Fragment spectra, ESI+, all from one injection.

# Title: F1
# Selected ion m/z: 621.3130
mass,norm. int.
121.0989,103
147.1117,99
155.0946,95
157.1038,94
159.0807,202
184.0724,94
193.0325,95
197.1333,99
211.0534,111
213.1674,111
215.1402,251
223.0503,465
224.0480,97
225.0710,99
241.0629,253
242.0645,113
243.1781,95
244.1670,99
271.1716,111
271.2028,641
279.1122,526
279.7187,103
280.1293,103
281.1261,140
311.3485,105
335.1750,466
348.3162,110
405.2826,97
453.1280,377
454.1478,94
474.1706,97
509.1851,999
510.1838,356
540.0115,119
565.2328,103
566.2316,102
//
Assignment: C33H51O7P2+; most likely C33H50O7P2 as [M+H]+. No structure assigned. This scan alone may not settle the call. RT 8.7 min.
Candidates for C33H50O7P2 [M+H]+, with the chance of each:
  12% CC(C)(C)c1ccc(OP2OCC3(CO2)COP(=O)(Oc2ccc(C(C)(C)C)cc2C(C)(C)C)OC3)c(C(C)(C)C)c1
  88% none of these
Annotated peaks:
  m/z 159.0807 C11H11O+
  m/z 197.1333 C15H17+
  m/z 279.1122 C8H25O6P2+
  m/z 509.1851 C25H35O7P2+

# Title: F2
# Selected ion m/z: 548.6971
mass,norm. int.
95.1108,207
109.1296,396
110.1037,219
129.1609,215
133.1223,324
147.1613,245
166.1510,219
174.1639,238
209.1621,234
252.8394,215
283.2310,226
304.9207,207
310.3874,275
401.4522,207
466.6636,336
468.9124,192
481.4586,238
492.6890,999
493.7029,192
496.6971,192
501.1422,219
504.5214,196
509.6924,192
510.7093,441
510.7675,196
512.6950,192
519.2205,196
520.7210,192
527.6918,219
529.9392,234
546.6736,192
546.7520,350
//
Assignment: Low-mass fragments fit 147.1613 C6H19N4+, 133.1223 C7H17O2+. RT 12.0 min.

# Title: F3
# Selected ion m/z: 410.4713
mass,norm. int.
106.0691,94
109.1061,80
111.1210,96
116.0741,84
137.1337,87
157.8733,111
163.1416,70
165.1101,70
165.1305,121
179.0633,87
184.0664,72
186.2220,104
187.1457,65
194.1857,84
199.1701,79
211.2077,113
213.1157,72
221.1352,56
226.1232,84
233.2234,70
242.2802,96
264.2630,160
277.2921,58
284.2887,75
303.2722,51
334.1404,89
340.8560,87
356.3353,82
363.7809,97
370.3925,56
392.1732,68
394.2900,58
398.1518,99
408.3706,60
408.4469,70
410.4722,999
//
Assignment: Tentative composition C28H60N+. RT 9.3 min.

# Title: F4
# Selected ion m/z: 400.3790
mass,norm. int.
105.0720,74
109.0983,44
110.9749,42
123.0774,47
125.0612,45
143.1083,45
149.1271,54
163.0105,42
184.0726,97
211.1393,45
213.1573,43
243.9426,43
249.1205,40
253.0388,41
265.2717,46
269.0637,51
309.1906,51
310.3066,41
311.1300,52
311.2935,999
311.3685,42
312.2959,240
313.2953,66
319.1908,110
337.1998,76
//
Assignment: Tentative composition C24H50NO3+. RT 7.4 min.
Annotated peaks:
  m/z 311.2935 C20H39O2+ loss of C4H11NO
  m/z 311.3685 C22H47+ loss of C2H3NO3

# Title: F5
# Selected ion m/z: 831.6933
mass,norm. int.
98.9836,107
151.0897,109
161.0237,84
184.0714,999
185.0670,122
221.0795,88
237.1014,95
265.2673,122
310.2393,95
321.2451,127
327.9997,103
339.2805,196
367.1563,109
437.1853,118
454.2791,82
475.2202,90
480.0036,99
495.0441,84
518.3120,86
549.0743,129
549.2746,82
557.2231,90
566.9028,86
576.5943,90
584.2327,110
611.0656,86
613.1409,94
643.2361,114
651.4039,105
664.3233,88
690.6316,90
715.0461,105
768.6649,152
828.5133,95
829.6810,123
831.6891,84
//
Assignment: Tentative composition C47H96N2O7P+. RT 6.1 min.

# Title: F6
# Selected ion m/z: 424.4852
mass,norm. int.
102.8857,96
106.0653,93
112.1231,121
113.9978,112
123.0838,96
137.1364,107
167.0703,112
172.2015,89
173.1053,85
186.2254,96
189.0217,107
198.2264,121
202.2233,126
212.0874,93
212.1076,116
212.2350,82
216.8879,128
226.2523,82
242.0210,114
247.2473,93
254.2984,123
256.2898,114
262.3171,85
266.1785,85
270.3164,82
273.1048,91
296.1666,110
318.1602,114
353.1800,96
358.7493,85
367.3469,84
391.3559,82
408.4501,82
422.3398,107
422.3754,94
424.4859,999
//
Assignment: Tentative composition C29H62N+. This scan alone may not settle the call. Some main peaks are unassigned, so the spectrum may be mixed. RT 9.8 min.

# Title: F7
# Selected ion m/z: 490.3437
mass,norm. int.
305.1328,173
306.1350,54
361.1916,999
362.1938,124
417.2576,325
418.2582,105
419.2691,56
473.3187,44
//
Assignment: Tentative composition C31H44N3O2+. This scan alone may not settle the call. RT 9.0 min.
Annotated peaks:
  m/z 361.1916 C23H25N2O2+
  m/z 419.2691 C27H35N2O2+ loss of C4H9N
  m/z 473.3187 C31H41N2O2+ loss of NH3

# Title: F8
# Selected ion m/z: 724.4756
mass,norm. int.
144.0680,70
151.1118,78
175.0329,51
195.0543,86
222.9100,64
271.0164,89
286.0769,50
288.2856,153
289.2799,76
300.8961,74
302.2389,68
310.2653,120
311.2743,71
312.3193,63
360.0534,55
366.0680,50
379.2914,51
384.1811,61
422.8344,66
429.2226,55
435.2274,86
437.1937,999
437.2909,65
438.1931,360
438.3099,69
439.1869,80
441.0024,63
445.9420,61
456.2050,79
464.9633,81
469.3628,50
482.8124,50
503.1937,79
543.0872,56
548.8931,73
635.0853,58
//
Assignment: Tentative composition C41H67NNaO8+. This ion alone may not settle the call. RT 5.4 min.
Annotated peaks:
  m/z 151.1118 C10H15O+
  m/z 310.2653 C23H34+•
  m/z 311.2743 C23H35+
  m/z 384.1811 C22H26NO5+
  m/z 429.2226 C23H34NaO6+
  m/z 437.1937 C24H30NaO6+
  m/z 437.2909 C25H41O6+
  m/z 469.3628 C29H50NaO3+

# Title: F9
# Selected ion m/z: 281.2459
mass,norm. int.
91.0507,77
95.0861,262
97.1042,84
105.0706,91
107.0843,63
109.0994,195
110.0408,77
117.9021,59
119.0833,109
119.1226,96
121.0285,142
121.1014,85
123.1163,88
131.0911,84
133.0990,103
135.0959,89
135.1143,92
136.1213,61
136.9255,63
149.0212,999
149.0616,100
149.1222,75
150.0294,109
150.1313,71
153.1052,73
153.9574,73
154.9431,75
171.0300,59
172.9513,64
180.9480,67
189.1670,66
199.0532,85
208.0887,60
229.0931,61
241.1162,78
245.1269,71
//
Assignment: Tentative composition C18H33O2+. This scan alone may not settle the call. Some main peaks are unassigned, so the spectrum may be mixed. RT 6.5 min.

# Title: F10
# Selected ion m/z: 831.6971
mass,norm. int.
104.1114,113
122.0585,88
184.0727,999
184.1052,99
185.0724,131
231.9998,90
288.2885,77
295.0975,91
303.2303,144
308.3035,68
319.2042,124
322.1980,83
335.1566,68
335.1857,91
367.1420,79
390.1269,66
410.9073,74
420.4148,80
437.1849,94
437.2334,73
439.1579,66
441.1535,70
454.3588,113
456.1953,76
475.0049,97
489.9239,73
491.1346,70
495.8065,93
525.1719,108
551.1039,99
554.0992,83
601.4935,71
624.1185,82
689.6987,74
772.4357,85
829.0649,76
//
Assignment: Tentatively the lipid SM 42:0;O4 (C47H97N2O8P, [M+H-H2O]+). RT 5.3 min.
Annotated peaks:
  m/z 184.0727 C5H15NO4P+
  m/z 288.2885 C17H38NO2+
  m/z 303.2303 C20H31O2+
  m/z 601.4935 C35H70O5P+

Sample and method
Study organism: Pseudomonas aeruginosa group
Instrument: maXis
Study design: Sputum samples from people with cystic fibrosis, healthy controls and a control group were grown in artificial media mimicking the CF lung at different pH values. The design tests how medium pH affects the metabolome of the resulting cultures. Raw sputum samples are also included.
Material: sputum culture in artificial CF medium
Setting: pH 5.5
Title: WinCF pH Experiments
